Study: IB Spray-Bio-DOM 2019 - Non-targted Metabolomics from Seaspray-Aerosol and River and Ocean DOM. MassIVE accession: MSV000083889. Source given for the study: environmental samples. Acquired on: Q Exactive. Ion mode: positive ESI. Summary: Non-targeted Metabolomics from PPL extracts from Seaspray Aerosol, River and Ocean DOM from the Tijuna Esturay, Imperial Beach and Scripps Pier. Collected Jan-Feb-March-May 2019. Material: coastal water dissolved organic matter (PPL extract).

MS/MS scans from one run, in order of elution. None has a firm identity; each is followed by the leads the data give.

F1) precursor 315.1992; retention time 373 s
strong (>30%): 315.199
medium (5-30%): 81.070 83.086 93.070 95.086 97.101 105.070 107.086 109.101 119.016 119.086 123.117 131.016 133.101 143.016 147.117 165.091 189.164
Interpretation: Formula candidates: C17H31O3S+ 0.37. Fragments with one fitting formula: 123.117 C9H15+, 109.101 C8H13+, 107.086 C8H11+, 105.070 C8H9+, 97.101 C7H13+, 95.086 C7H11+, 93.070 C7H9+, 83.086 C6H11+, 81.070 C6H9+.

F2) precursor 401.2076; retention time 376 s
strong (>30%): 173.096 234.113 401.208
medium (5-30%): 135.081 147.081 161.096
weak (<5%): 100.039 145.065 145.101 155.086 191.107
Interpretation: Likely formula C22H28N2O5 ([M+H]+, ion C22H29N2O5+). (p = 0.88).
Annotated peaks: 401.208 precursor; 234.113 C13H16NO3+ (C9H13NO2 lost); 173.096 C12H13O+; 161.096 C11H13O+; 147.081 C10H11O+; 145.101 C11H13+; 135.081 C9H11O+; 100.039 C4H6NO2+
Possible structures for C22H28N2O5 [M+H]+ (probability): CC(Cc1ccc(OCC2CNC(=O)O2)cc1)NCC(O)COc1ccccc1 (in silico), p=20%; none of these, p=80%

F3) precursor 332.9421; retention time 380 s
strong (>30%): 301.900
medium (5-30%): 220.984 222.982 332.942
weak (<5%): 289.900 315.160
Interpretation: Formula candidates: C14H7BrClN2O+ 0.11. Mass differences fit CH5N to 301.900.

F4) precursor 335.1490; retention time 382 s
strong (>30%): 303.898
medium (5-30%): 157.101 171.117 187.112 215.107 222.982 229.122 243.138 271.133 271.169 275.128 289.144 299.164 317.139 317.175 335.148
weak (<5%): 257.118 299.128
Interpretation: The ion is C18H23O6+. Some main peaks are unassigned, so the spectrum may be mixed.

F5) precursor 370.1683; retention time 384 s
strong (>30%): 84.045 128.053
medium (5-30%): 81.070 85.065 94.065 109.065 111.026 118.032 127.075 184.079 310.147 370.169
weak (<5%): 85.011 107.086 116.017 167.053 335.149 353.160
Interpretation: Likely formula C18H27NO5S ([M+H]+, ion C18H28NO5S+). (p = 0.83).
Annotated peaks: 370.169 precursor; 310.147 C16H24NO3S+ (C2H4O2 lost); 184.079 C9H14NOS+ (C9H14O4 lost); 128.053 C6H10NS+; 127.075 C7H11O2+; 118.032 C4H8NOS+; 116.017 C4H6NOS+; 111.026 C6H7S+; 109.065 C7H9O+; 94.065 C6H8N+; 85.065 C5H9O+; 84.045 C4H6NO+; 81.070 C6H9+

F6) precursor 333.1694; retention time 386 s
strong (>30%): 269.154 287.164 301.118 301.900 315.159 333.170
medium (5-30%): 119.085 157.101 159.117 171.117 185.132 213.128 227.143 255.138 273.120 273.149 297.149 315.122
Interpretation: The ion is C19H25O5+. (p = 1.00).
Annotated peaks: 333.170 precursor; 315.159 C19H23O4+ (H2O lost); 297.149 C19H21O3+ (2 H2O lost); 287.164 C18H23O3+ (CH2O2 lost); 273.149 C17H21O3+ (C2H4O2 lost); 269.154 C18H21O2+ (CH2O2 + H2O lost); 255.138 C17H19O2+ (C2H6O3 lost); 227.143 C16H19O+ (C3H6O4 lost); 213.128 C15H17O+ (C4H8O4 lost); 185.132 C14H17+ (C5H8O5 lost); 171.117 C13H15+ (C6H10O5 lost); 159.117 C12H15+ (C7H10O5 lost); 157.101 C12H13+ (C7H12O5 lost); 119.085 C9H11+

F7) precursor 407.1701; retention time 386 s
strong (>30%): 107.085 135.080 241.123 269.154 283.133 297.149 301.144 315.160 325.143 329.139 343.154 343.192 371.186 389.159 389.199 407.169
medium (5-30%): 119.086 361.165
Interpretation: Likely formula C21H26O8 ([M+H]+, ion C21H27O8+). (p = 0.84).
Annotated peaks: 407.169 precursor; 389.159 C21H25O7+ (H2O lost); 361.165 C20H25O6+ (CH2O2 lost); 343.154 C20H23O5+ (CH2O2 + H2O lost); 329.139 C19H21O5+ (C2H6O3 lost); 325.143 C20H21O4+ (CH6O4 lost); 315.160 C19H23O4+ (C2H4O4 lost); 301.144 C18H21O4+ (C3H6O4 lost); 297.149 C19H21O3+ (C2H6O5 lost); 283.133 C18H19O3+ (C3H8O5 lost); 269.154 C18H21O2+ (C3H6O6 lost); 241.123 C16H17O2+ (C5H10O6 lost); 135.080 C9H11O+; 119.086 C9H11+; 107.085 C8H11+

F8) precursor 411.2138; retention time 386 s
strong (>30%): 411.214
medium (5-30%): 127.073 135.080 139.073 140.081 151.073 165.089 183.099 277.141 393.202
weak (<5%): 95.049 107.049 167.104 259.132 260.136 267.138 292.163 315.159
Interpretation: Likely formula C21H26N6O3 ([M+H]+, ion C21H27N6O3+). Likely class: Benzene and substituted derivatives. (p = 0.88).
Annotated peaks: 411.214 precursor; 277.141 C12H17N6O2+ (C9H10O lost); 183.099 C6H11N6O+; 167.104 C6H11N6+; 165.089 C6H9N6+; 135.080 C9H11O+; 107.049 C7H7O+; 95.049 C6H7O+
Possible structures for C21H26N6O3 [M+H]+ (probability): CC(C)(c1ccc(O)cc1)c1ccc(OCC(O)CNc2nc(N)nc(N)n2)cc1 (in silico), p=21%; none of these, p=79%

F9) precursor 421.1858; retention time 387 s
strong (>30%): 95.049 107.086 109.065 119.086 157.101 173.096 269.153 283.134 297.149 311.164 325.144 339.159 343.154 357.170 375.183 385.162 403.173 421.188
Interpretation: Likely formula C22H28O8 ([M+H]+, ion C22H29O8+). (p = 0.84).
Annotated peaks: 421.188 precursor; 357.170 C21H25O5+ (CH2O2 + H2O lost); 343.154 C20H23O5+ (C2H6O3 lost); 339.159 C21H23O4+ (CH6O4 lost); 325.144 C20H21O4+ (C2H8O4 lost); 311.164 C20H23O3+ (C2H6O5 lost); 297.149 C19H21O3+ (C3H8O5 lost); 283.134 C18H19O3+ (C4H10O5 lost); 269.153 C18H21O2+ (C4H8O6 lost); 173.096 C12H13O+; 157.101 C12H13+; 119.086 C9H11+; 109.065 C7H9O+; 107.086 C8H11+; 95.049 C6H7O+
Possible structures for C22H28O8 [M+H]+ (probability): CC1CC12C(=O)C1=C(C(=O)C2O)C2(C)CCCC(C)(CC(=O)O)C2C(O)C1OC=O, p=10%; none of these, p=90%

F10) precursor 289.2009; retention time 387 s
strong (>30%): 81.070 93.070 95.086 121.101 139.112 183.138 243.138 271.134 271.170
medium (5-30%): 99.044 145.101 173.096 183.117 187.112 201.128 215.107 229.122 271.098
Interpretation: Best ion formula, uncertain: C15H29O5+. (p = 0.75).
Annotated peaks: 201.128 C14H17O+ (CH12O4 lost); 187.112 C13H15O+ (C2H14O4 lost); 183.138 C11H19O2+ (C4H10O3 lost); 173.096 C12H13O+ (C3H16O4 lost); 145.101 C11H13+ (C4H16O5 lost); 139.112 C9H15O+ (C6H14O4 lost); 121.101 C9H13+ (C6H16O5 lost); 99.044 C5H7O2+ (C10H22O3 lost); 95.086 C7H11+ (C8H18O5 lost); 93.070 C7H9+ (C8H20O5 lost); 81.070 C6H9+
Possible structures for C15H28O5 [M+H]+ (probability): C=CCCCCCCC(=O)OCCOCCOCCO (in silico), p=12%; none of these, p=88%

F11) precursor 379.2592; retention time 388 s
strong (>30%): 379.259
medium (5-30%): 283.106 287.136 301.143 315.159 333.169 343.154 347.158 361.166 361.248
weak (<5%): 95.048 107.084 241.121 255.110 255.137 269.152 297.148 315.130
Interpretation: Best ion formula, uncertain: C21H35N2O4+. This scan alone may not settle the call.

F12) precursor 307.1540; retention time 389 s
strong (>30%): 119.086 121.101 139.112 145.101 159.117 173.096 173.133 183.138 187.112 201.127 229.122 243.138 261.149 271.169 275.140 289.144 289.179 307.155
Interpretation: Likely formula C17H22O5 ([M+H]+, ion C17H23O5+). (p = 0.78).
Annotated peaks: 307.155 precursor; 289.144 C17H21O4+ (H2O lost); 261.149 C16H21O3+ (CH2O2 lost); 243.138 C16H19O2+ (CH2O2 + H2O lost); 229.122 C15H17O2+ (C2H6O3 lost); 201.127 C14H17O+ (C3H6O4 lost); 187.112 C13H15O+ (C4H8O4 lost); 183.138 C11H19O2+ (C6H4O3 lost); 173.133 C13H17+ (C4H6O5 lost); 173.096 C12H13O+ (C5H10O4 lost); 159.117 C12H15+ (C5H8O5 lost); 145.101 C11H13+ (C6H10O5 lost); 139.112 C9H15O+ (C8H8O4 lost); 121.101 C9H13+ (C8H10O5 lost); 119.086 C9H11+ (C8H12O5 lost)

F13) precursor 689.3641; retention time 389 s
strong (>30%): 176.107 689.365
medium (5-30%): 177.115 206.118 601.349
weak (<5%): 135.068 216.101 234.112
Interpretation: Formula candidates: C36H53N2O11+ 0.19.

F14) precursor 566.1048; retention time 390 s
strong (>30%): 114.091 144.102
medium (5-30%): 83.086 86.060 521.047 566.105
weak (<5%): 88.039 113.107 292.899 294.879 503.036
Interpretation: Fragments with one fitting formula: 144.102 C7H14NO2+, 114.091 C6H12NO+, 86.060 C4H8NO+, 83.086 C6H11+.

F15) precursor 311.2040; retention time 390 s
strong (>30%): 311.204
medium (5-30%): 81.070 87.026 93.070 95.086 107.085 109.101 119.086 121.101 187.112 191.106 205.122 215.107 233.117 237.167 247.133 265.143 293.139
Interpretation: Best ion formula, uncertain: C17H28NO4+. What was isolated is the M+1 isotope of that ion. (p = 0.56)

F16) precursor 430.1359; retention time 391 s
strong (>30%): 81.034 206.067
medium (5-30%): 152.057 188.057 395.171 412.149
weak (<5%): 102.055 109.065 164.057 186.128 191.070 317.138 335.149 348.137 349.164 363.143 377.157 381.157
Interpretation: Formula candidates: C19H28NO6S2+ 0.31. Fragments with one fitting formula: 81.034 C5H5O+.

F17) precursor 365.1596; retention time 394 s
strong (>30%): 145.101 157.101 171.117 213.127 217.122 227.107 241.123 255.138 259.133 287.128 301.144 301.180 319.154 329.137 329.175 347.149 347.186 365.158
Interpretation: Likely formula C19H24O7 ([M+H]+, ion C19H25O7+). (p = 0.88).
Annotated peaks: 365.158 precursor; 347.149 C19H23O6+ (H2O lost); 319.154 C18H23O5+ (CH2O2 lost); 301.144 C18H21O4+ (CH2O2 + H2O lost); 287.128 C17H19O4+ (C2H6O3 lost); 259.133 C16H19O3+ (C3H6O4 lost); 255.138 C17H19O2+ (C2H6O5 lost); 241.123 C16H17O2+ (C3H8O5 lost); 227.107 C15H15O2+ (C4H10O5 lost); 217.122 C14H17O2+ (C5H8O5 lost); 213.127 C15H17O+ (C4H8O6 lost); 171.117 C13H15+ (C6H10O7 lost); 157.101 C12H13+; 145.101 C11H13+

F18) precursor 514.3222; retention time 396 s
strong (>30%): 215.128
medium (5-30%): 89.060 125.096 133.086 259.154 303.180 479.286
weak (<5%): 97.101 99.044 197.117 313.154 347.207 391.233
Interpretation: Likely formula C23H44O11 ([M+NH4]+, ion C23H48NO11+). (p = 0.88).
Annotated peaks: 479.286 C23H43O10+ (H2O + NH3 lost); 259.154 C13H23O5+; 215.128 C11H19O4+; 133.086 C6H13O3+; 125.096 C8H13O+; 97.101 C7H13+; 89.060 C4H9O2+
Possible structures for C23H44O11 [M+NH4]+ (probability): O=C(O)CCCCCCCC(=O)OCCOCCOCCOCCOCCOCCOCCO (in silico), p=15%; O=C(CCCCCCCC(=O)OCCOCCOCCOCCO)OCCOCCOCCO (in silico), p=7%; none of these, p=78%

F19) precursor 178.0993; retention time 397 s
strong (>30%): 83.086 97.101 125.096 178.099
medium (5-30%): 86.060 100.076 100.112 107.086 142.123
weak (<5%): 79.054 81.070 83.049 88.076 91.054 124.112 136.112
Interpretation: [M+H]+ of C8H16ClNO; best candidate, uncertain: 8-chlorooctanamide, NC(=O)CCCCCCCCl. Likely class: Fatty Acyls. (p = 0.64).
Annotated peaks: 178.099 precursor; 142.123 C8H16NO+ (HCl lost); 100.112 C6H14N+ (C2H3ClO lost); 100.076 C5H10NO+ (C3H7Cl lost); 97.101 C7H13+ (CH4ClNO lost); 86.060 C4H8NO+ (C4H9Cl lost); 83.086 C6H11+ (C2H6ClNO lost); 81.070 C6H9+ (C2H8ClNO lost); 79.054 C6H7+ (C2H10ClNO lost)
Possible structures for C8H16ClNO [M+H]+ (probability): 8-chlorooctanamide, NC(=O)CCCCCCCCl, p=64%; none of these, p=36%

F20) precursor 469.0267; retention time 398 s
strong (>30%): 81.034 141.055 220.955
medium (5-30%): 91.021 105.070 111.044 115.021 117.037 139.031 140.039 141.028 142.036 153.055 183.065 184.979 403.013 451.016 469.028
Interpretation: Mass differences fit H2O to 451.016. Fragments with one fitting formula: 153.055 C8H9O3+, 141.055 C7H9O3+, 111.044 C6H7O2+, 105.070 C8H9+, 81.034 C5H5O+.

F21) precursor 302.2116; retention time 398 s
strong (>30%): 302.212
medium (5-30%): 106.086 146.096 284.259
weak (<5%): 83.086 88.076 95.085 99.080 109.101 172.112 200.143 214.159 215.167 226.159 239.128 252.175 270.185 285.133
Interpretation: Best ion formula, uncertain: C19H28NO2+. (p = 0.62).
Annotated peaks: 302.212 precursor; 270.185 C18H24NO+ (CH4O lost); 252.175 C18H22N+ (CH6O2 lost); 226.159 C16H20N+ (C3H8O2 lost); 214.159 C15H20N+ (C4H8O2 lost); 200.143 C14H18N+ (C5H10O2 lost); 172.112 C12H14N+ (C7H14O2 lost); 146.096 C10H12N+ (C9H16O2 lost); 109.101 C8H13+ (C11H15NO2 lost); 106.086 C4H12NO2+ (C15H16 lost); 99.080 C6H11O+; 95.085 C7H11+; 88.076 C4H10NO+; 83.086 C6H11+

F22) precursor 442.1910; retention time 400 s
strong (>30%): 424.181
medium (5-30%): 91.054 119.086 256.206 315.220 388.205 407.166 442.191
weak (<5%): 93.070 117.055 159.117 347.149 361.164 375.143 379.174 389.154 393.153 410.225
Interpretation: Formula candidates: C23H34Cl2NO3+ 0.09. Mass differences fit H2O to 424.181. Fragments with one fitting formula: 119.086 C9H11+, 91.054 C7H7+.

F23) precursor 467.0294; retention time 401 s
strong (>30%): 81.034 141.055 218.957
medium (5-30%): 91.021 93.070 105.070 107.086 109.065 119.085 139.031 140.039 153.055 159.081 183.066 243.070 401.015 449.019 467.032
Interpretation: Mass differences fit H2O to 449.019. Fragments with one fitting formula: 153.055 C8H9O3+, 141.055 C7H9O3+, 119.085 C9H11+, 109.065 C7H9O+, 107.086 C8H11+, 105.070 C8H9+, 93.070 C7H9+, 81.034 C5H5O+.

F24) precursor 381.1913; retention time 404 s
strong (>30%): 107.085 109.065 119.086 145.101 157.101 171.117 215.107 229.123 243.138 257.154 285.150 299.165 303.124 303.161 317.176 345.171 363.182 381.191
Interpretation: Likely formula C20H28O7 ([M+H]+, ion C20H29O7+). (p = 0.86).
Annotated peaks: 381.191 precursor; 345.171 C20H25O5+ (2 H2O lost); 299.165 C19H23O3+ (CH6O4 lost); 257.154 C17H21O2+ (C3H8O5 lost); 243.138 C16H19O2+ (C4H10O5 lost); 229.123 C15H17O2+ (C5H12O5 lost); 215.107 C14H15O2+ (C6H14O5 lost); 171.117 C13H15+; 157.101 C12H13+; 145.101 C11H13+; 119.086 C9H11+; 109.065 C7H9O+; 107.085 C8H11+

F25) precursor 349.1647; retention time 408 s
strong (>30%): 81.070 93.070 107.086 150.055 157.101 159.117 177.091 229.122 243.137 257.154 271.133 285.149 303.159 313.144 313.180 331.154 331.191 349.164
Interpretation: Likely formula C19H24O6 ([M+H]+, ion C19H25O6+). (p = 0.78).
Annotated peaks: 349.164 precursor; 331.154 C19H23O5+ (H2O lost); 313.144 C19H21O4+ (2 H2O lost); 303.159 C18H23O4+ (CH2O2 lost); 285.149 C18H21O3+ (CH2O2 + H2O lost); 271.133 C17H19O3+ (C2H6O3 lost); 257.154 C17H21O2+ (C2H4O4 lost); 243.137 C16H19O2+ (C3H6O4 lost); 229.122 C15H17O2+ (C4H8O4 lost); 177.091 C11H13O2+ (C8H12O4 lost); 159.117 C12H15+ (C7H10O6 lost); 157.101 C12H13+ (C7H12O6 lost); 107.086 C8H11+; 93.070 C7H9+; 81.070 C6H9+
